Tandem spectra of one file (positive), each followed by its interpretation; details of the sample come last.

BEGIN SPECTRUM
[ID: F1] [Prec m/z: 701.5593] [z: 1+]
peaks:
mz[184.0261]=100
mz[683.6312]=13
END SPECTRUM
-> Best ion formula, uncertain: C39H78N2O6P+. RT 44.6 min.

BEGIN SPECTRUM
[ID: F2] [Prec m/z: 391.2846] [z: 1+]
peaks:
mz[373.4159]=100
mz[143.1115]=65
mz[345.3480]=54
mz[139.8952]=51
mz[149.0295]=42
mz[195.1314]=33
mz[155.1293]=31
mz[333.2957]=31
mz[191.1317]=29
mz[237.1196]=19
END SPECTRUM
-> Best ion formula, uncertain: C24H39O4+. A better scan would help confirm this. RT 45.3 min.

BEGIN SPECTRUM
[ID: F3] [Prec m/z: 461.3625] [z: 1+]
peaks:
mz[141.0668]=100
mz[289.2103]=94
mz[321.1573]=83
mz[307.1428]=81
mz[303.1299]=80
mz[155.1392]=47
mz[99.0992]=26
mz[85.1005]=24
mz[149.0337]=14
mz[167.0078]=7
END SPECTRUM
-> Best ion formula, uncertain: C29H49O4+. This ion alone may not settle the call. Much of the strong signal is not assigned to this ion. RT 44.3 min.

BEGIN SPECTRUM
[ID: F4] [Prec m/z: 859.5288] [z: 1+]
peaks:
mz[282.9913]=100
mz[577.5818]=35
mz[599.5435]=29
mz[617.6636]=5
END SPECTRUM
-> C43H81NaO13P+; most likely C43H81O13P as [M+Na]+. No structure assigned. Likely class: Glycerophospholipids. A better scan would help confirm this. Estimated probability 0.80. RT 44.6 min.

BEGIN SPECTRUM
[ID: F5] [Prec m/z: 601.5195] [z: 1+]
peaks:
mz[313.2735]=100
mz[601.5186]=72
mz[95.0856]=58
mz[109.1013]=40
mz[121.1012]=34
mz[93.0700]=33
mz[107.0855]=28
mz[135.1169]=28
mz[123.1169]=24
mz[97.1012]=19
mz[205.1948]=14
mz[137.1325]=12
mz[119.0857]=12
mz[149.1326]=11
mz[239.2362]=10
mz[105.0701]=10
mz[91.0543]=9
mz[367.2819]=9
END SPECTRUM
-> Best ion formula, uncertain: C39H69O4+. RT 44.5 min.
Peak assignments: 601.5186 C39H69O4+ (precursor) | 313.2735 C19H37O3+ | 239.2362 C16H31O+ | 205.1948 C15H25+ | 149.1326 C11H17+ | 137.1325 C10H17+ | 135.1169 C10H15+ | 123.1169 C9H15+ | 121.1012 C9H13+ | 119.0857 C9H11+ | 109.1013 C8H13+ | 107.0855 C8H11+ | 105.0701 C8H9+ | 97.1012 C7H13+ | 95.0856 C7H11+ | 93.0700 C7H9+ | 91.0543 C7H7+

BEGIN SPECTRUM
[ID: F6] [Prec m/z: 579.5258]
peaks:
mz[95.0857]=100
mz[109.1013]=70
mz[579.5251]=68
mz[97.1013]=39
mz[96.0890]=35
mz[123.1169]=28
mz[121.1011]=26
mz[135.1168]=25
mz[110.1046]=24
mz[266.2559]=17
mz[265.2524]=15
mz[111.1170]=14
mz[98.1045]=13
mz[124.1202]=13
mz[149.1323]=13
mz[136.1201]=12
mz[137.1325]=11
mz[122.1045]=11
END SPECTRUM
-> Low-mass fragments fit 149.1323 C11H17+, 137.1325 C10H17+, 135.1168 C10H15+, 123.1169 C9H15+, 121.1011 C9H13+, 111.1170 C8H15+, 109.1013 C8H13+, 97.1013 C7H13+, 95.0857 C7H11+. Formula: undetermined. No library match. RT 44.6 min.

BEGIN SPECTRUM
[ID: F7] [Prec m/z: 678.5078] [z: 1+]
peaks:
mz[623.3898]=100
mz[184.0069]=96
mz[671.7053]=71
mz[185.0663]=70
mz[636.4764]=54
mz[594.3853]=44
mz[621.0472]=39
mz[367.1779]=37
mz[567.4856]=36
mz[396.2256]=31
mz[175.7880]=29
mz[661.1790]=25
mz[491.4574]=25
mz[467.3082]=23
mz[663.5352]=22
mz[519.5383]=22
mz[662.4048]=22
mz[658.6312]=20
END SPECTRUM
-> Best ion formula, uncertain: C36H73NO8P+. RT 44.6 min.

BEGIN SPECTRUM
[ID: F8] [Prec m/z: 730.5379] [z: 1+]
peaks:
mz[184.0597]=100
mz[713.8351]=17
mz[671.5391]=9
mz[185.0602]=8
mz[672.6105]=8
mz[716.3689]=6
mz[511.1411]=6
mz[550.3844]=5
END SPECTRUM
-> Best ion formula, uncertain: C40H77NO8P+. Estimated probability 0.86. RT 45.4 min.
Peak assignments: 671.5391 C39H76O6P+ loss of CHNO2 | 550.3844 C28H57NO7P+ loss of C12H20O | 184.0597 C8H10NO4+

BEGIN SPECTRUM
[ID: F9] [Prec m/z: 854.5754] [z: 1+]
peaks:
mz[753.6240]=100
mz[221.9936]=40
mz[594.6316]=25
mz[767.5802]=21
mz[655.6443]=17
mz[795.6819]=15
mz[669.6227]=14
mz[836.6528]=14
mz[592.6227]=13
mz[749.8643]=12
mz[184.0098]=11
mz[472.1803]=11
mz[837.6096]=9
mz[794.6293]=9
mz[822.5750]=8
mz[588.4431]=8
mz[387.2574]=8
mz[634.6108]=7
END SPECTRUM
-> Best ion formula, uncertain: C43H85NO13P+. This ion alone may not settle the call. Much of the strong signal is not assigned to this ion. RT 45.4 min.

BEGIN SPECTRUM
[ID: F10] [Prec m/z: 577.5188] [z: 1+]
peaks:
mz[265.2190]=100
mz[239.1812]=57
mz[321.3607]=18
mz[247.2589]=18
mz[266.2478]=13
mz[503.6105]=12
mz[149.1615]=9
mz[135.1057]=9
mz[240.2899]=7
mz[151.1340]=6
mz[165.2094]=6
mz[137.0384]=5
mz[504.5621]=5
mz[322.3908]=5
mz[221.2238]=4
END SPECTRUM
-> Best ion formula, uncertain: C37H69O4+. A better scan would help confirm this. RT 45.3 min.

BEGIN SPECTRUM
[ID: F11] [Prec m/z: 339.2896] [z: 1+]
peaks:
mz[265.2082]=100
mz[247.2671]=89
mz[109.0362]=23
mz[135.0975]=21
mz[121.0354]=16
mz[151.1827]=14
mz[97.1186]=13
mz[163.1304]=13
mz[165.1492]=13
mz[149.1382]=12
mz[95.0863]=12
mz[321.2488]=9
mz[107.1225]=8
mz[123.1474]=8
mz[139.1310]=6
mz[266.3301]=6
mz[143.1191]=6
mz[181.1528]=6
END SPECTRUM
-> The ion is C21H39O3+. A better scan would help confirm this. RT 44.3 min.

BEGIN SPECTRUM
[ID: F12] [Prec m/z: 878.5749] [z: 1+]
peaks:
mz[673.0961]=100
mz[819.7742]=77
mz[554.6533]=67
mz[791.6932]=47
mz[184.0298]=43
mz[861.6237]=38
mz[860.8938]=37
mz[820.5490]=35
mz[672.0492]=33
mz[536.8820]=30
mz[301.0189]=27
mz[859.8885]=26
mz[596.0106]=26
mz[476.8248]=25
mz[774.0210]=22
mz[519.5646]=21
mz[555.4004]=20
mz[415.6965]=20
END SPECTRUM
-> Best ion formula, uncertain: C45H85NO13P+. Much of the strong signal is not assigned to this ion. RT 44.4 min.

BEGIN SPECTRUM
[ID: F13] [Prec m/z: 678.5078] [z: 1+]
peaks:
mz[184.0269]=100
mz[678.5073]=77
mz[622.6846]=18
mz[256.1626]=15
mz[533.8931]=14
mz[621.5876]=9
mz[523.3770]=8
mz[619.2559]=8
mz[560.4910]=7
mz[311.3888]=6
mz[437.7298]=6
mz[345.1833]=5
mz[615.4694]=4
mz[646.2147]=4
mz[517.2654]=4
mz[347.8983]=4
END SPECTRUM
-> Best ion formula, uncertain: C36H73NO8P+. A better scan would help confirm this. RT 45.4 min.

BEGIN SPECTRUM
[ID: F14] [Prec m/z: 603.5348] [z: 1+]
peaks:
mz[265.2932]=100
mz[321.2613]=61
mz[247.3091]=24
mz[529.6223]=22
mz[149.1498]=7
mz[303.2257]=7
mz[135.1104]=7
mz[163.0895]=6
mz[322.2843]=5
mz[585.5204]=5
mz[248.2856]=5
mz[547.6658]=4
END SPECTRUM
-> Best ion formula, uncertain: C39H71O4+. RT 45.2 min.

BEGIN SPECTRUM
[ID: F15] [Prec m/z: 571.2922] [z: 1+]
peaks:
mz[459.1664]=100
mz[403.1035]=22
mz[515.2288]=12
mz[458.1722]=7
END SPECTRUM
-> Tentatively Belfosdil, CCCCOP(=O)(CC(CCOc1ccccc1)CP(=O)(OCCCC)OCCCC)OCCCC (C27H50O7P2, [M+Na]+). Likely class: Organic phosphonic acids and derivatives. Estimated probability 0.57. RT 44.7 min.
Peak assignments: 515.2288 C23H42NaO7P2+ loss of C4H8 | 459.1664 C19H34NaO7P2+ loss of C8H16 | 403.1035 C15H26NaO7P2+ loss of C12H24
Chance of each structure for C27H50O7P2 [M+Na]+: Belfosdil, CCCCOP(=O)(CC(CCOc1ccccc1)CP(=O)(OCCCC)OCCCC)OCCCC, p=0.57 | not listed, p=0.43

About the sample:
Organism: Homo sapiens
Mass spectrometer: LTQ Orbitrap Velos
Sample metadata: extract: MPLEx chloroform/methanol, organic phase (lipids); treatment: pandemic H1N1 influenza virus (Cal04); material: cultured lung cells, lipid extract; time: 0 h; strain: Calu-3; method: lipidomics LC-MS/MS, positive mode, C18 column, LTQ Orbitrap Velos
Data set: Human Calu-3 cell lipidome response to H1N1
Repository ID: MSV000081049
